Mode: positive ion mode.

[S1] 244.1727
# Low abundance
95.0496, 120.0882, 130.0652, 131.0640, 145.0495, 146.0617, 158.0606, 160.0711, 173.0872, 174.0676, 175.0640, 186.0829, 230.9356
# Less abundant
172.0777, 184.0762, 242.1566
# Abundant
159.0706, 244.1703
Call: Best structure, with high confidence: HHQ, CCCCCCCc1cc(=O)c2ccccc2[nH]1 (C16H21NO, [M+H]+). Retention 3.7 min.

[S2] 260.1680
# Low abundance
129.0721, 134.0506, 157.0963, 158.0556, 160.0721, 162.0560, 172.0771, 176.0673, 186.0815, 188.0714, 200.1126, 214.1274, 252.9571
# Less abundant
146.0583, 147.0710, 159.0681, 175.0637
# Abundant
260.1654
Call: Reads as calcium adduct ion (CaC15H26N+). Retention 3.3 min.

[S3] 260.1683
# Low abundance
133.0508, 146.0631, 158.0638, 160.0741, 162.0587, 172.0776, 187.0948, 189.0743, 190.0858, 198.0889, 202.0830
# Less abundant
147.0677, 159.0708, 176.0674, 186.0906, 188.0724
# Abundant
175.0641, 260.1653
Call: Reads as calcium adduct ion (CaC15H26N+). Retention 3.5 min.

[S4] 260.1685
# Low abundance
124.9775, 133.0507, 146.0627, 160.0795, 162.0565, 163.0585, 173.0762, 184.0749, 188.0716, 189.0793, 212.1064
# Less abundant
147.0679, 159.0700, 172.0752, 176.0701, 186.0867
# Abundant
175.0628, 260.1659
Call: Reads as calcium adduct ion (CaC15H26N+). Retention 3.5 min.

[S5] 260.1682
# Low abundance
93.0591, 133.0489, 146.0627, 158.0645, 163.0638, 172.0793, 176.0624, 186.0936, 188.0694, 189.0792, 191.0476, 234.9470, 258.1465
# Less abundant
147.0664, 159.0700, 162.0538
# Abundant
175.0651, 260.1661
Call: Reads as calcium adduct ion (CaC15H26N+). Retention 3.4 min.

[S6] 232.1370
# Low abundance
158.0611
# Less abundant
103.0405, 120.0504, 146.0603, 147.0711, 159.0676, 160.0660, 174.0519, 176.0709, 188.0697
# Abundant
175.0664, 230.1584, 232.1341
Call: Reads as calcium adduct ion (CaC13H22N+). A better scan would help confirm this. Retention 3.5 min.

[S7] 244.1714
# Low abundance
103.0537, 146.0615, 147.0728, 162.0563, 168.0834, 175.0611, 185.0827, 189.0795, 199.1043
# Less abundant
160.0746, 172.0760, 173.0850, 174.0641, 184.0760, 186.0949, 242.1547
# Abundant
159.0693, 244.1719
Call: Likely HHQ, CCCCCCCc1cc(=O)c2ccccc2[nH]1 (C16H21NO, [M+H]+). Likely class: Quinolines and derivatives. Retention 3.7 min.
Possible structures for C16H21NO [M+H]+ (probability): HHQ, CCCCCCCc1cc(=O)c2ccccc2[nH]1, p=0.86 | something else, p=0.14
Annotated peaks: 244.1719: precursor | 172.0760: C11H10NO+ (piece *CCc1cc(=O)c2ccccc2[nH]1) | 146.0615: C9H8NO+ (piece *c1cc(=O)c2ccccc2[nH]1) | 103.0537: C8H7+

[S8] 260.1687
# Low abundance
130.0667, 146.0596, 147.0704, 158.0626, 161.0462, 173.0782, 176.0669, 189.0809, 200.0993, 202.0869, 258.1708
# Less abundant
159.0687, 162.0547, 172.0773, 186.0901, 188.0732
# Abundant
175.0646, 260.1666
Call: Reads as calcium adduct ion (CaC15H26N+). Retention 3.7 min.

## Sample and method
Organism or sample type: Pseudomonas aeruginosa
Mass spectrometer: microTOF LC
Sample: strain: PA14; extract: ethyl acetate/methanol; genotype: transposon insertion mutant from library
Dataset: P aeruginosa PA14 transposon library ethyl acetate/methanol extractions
Tags: proteomics
